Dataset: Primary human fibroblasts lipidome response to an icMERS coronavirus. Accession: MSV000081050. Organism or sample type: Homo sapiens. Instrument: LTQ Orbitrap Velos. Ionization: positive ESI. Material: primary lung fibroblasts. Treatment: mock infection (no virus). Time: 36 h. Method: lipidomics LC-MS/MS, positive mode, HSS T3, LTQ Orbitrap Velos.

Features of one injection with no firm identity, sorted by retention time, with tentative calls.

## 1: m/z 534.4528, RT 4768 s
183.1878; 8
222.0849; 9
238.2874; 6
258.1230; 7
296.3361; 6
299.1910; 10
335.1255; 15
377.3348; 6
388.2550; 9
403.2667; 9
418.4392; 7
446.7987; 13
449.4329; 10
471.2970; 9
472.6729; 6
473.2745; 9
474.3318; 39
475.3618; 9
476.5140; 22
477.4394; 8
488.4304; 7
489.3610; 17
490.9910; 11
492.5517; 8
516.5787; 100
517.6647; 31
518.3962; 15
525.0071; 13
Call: Composition C33H60NO4+; not identified further. A better scan would help confirm this.

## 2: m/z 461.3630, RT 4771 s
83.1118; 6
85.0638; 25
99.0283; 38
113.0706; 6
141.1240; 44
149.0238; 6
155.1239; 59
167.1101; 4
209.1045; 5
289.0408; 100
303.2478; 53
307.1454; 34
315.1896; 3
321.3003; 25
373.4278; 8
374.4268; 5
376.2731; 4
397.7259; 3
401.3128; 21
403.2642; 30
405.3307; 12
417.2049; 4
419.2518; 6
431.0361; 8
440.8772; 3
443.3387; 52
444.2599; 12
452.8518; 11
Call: Composition C29H49O4+; not identified further. A better scan would help confirm this. Some main peaks are unassigned, so the spectrum may be mixed.

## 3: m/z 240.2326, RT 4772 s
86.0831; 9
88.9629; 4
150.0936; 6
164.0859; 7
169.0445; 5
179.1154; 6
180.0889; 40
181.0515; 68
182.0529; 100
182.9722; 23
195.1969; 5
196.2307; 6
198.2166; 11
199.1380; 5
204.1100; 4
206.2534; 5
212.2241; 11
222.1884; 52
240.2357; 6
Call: Ion formula probably C15H30NO+. A better scan would help confirm this. Some main peaks are unassigned, so the spectrum may be mixed.

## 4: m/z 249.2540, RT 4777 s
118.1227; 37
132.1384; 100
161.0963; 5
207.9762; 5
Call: By mass alone: 132.1384 C7H18NO+, 118.1227 C6H16NO+. Formula: undetermined. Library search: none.

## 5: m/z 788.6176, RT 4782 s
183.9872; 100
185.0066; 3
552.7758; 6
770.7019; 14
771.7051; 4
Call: Ion formula probably C44H87NO8P+. A better scan would help confirm this.

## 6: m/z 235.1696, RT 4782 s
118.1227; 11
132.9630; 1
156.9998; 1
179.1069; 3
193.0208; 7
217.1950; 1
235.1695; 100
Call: Ion formula probably C15H23O2+. The call may need more than this one scan.

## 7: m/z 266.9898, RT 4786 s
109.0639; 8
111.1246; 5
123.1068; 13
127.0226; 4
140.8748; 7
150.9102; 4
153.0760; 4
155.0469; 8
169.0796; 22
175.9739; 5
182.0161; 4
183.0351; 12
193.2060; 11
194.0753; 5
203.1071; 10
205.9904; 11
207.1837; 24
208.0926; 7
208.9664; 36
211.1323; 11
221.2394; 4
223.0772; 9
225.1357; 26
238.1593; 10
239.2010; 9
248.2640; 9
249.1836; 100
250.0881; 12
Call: Reads as inorganic or metal-containing ion. A better scan would help confirm this. Estimated probability 0.78.

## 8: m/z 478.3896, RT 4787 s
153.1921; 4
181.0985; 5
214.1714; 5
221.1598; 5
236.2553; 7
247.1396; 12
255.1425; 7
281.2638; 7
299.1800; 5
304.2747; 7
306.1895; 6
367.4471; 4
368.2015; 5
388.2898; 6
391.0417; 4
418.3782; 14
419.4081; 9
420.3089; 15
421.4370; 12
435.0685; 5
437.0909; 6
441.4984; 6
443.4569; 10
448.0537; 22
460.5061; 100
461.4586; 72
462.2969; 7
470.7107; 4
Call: Ion formula probably C29H52NO4+. A better scan would help confirm this. Some main peaks are unassigned, so the spectrum may be mixed.

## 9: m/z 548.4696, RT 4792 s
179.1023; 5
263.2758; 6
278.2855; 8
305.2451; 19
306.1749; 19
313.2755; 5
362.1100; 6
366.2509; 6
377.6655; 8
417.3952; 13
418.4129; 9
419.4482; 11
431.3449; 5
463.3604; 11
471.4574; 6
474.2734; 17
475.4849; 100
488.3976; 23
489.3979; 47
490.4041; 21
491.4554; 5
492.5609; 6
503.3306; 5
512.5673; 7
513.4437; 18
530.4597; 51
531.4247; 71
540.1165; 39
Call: Precursor loses H2O to 530.4597, C3H9N to 489.3979. Formula: undetermined. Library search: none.

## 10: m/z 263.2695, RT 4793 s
132.1385; 100 [C7H18NO+]
179.0273; 3
205.0062; 6
222.9772; 11
Call: Ion formula probably C14H35N2O2+. Estimated probability 0.81.

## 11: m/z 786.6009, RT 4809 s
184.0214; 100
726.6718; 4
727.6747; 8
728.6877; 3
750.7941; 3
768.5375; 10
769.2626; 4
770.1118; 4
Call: Ion formula probably C44H85NO8P+.

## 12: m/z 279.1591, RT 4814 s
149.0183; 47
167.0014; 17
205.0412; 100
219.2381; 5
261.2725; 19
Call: Ion formula probably C16H23O4+. Some main peaks are unassigned, so the spectrum may be mixed.

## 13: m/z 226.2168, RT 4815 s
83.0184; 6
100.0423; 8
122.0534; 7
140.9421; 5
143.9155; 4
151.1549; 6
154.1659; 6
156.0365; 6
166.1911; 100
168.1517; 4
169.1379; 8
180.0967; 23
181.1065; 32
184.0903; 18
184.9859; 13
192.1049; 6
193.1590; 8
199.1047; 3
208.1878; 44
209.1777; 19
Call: Ion formula probably C14H28NO+. Some main peaks are unassigned, so the spectrum may be mixed.

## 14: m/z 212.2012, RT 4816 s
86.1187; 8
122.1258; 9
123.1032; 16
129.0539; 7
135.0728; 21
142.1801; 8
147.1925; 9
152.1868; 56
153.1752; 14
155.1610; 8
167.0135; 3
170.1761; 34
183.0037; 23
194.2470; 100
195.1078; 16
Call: Ion formula probably C13H26NO+. Some main peaks are unassigned, so the spectrum may be mixed.

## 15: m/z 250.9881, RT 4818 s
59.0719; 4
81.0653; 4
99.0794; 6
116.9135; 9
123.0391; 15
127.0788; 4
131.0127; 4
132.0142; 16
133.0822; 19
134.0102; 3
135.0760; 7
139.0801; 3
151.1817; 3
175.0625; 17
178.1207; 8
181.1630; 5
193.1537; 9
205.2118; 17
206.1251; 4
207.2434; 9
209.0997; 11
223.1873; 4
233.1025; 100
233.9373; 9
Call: Reads as inorganic or metal-containing ion. A better scan would help confirm this. Estimated probability 0.78.

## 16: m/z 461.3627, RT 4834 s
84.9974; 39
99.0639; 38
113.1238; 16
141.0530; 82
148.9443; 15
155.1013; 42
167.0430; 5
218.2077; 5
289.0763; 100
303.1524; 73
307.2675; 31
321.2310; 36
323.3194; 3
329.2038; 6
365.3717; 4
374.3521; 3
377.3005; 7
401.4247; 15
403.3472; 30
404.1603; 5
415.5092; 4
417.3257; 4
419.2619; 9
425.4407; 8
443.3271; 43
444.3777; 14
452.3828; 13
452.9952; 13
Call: Composition C29H49O4+; not identified further. A better scan would help confirm this. Some main peaks are unassigned, so the spectrum may be mixed.

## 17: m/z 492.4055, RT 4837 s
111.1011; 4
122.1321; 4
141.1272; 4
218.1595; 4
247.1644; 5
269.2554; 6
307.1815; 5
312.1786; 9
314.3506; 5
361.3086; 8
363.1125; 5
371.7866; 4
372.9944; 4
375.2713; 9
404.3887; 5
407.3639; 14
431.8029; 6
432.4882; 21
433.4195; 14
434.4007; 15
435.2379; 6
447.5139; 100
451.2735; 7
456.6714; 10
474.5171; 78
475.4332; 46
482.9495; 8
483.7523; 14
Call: Ion formula probably C30H54NO4+. A better scan would help confirm this. Some main peaks are unassigned, so the spectrum may be mixed.

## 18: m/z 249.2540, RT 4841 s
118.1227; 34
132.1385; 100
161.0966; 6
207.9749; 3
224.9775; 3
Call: By mass alone: 132.1385 C7H18NO+, 118.1227 C6H16NO+. Formula: undetermined. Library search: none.

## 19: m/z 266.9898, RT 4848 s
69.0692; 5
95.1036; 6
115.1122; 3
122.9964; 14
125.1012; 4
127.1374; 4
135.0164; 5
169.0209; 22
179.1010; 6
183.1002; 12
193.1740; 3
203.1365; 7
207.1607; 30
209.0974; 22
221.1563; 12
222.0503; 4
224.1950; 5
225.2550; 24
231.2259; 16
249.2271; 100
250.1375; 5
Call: Reads as inorganic or metal-containing ion. A better scan would help confirm this. Estimated probability 0.78.
